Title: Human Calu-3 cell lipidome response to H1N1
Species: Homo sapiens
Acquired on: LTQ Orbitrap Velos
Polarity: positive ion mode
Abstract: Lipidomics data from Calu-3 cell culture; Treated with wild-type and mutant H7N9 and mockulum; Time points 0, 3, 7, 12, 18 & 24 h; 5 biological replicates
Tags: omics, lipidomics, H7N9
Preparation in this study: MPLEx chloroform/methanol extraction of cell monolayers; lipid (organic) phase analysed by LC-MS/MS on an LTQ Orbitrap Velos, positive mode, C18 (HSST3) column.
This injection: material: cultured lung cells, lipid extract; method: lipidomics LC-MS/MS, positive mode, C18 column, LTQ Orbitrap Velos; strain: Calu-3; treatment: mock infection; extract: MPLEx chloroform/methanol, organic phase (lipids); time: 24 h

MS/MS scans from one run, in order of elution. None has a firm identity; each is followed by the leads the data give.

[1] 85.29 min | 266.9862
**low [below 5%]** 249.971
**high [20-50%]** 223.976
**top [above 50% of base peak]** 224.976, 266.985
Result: Reads as inorganic or metal-containing ion. (p = 0.80)

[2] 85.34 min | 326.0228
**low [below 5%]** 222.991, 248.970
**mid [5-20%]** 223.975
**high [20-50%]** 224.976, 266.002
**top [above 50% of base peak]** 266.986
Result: Reads as inorganic or metal-containing ion. (p = 0.80)

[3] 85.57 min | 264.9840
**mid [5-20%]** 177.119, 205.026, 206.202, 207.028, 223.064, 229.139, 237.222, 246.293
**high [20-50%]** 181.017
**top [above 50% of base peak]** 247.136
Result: Reads as inorganic or metal-containing ion. A better scan would help confirm this. (p = 0.78)

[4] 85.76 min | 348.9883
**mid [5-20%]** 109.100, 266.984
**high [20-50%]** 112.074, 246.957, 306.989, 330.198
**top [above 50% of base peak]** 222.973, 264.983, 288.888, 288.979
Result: Reads as inorganic or metal-containing ion. (p = 0.80)

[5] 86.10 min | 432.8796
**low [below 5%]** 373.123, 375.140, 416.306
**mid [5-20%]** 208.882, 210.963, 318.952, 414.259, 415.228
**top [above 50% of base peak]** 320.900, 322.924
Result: Reads as inorganic or metal-containing ion. (p = 0.80)

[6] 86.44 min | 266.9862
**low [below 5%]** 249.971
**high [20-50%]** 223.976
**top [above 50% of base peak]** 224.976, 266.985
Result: Reads as inorganic or metal-containing ion. (p = 0.80)

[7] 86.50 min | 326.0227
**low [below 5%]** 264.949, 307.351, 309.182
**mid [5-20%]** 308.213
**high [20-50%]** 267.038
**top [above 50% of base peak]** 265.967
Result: Reads as inorganic or metal-containing ion. A better scan would help confirm this. (p = 0.78)

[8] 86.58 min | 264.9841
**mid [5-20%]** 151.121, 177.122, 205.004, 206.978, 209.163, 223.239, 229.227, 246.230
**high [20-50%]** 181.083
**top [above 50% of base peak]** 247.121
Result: Reads as inorganic or metal-containing ion. A better scan would help confirm this. (p = 0.78)

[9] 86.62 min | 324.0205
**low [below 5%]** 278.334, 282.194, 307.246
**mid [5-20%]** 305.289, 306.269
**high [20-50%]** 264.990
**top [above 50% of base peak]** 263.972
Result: Reads as inorganic or metal-containing ion. A better scan would help confirm this. (p = 0.77)

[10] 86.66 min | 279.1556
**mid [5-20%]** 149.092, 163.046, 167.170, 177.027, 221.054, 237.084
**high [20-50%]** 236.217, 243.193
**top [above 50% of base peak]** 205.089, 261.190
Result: Small ions: 149.092 C5H13N2O3+.

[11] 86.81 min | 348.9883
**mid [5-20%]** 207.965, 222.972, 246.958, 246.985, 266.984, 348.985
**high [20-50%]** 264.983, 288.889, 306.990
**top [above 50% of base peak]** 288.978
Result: Reads as inorganic or metal-containing ion. (p = 0.80)

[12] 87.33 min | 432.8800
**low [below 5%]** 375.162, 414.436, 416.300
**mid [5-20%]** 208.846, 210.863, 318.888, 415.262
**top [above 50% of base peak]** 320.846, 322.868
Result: Reads as inorganic or metal-containing ion. A better scan would help confirm this. (p = 0.77)

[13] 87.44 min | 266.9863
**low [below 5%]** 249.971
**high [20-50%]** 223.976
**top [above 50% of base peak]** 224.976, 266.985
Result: Reads as inorganic or metal-containing ion. (p = 0.80)

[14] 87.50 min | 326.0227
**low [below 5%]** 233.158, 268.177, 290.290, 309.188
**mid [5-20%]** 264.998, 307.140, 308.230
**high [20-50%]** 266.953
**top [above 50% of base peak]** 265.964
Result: Reads as inorganic or metal-containing ion. A better scan would help confirm this. (p = 0.78)

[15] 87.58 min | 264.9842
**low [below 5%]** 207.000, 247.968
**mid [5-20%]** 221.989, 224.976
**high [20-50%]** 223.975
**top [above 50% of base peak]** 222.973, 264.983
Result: Reads as inorganic or metal-containing ion. (p = 0.80)
